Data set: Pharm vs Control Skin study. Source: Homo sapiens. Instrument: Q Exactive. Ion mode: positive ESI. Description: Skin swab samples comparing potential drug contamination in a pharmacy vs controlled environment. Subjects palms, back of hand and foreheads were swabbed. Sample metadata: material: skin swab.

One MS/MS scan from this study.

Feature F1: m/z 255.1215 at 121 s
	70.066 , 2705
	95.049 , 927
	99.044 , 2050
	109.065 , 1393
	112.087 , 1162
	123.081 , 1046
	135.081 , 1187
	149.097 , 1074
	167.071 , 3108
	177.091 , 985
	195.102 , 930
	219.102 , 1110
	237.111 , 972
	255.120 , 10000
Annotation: Mass differences fit H2O to 237.111. Fragments with one fitting formula: 167.071 C9H11O3+, 135.081 C9H11O+, 112.087 C5H10N3+, 109.065 C7H9O+, 99.044 C5H7O2+, 95.049 C6H7O+, 70.066 C4H8N+.
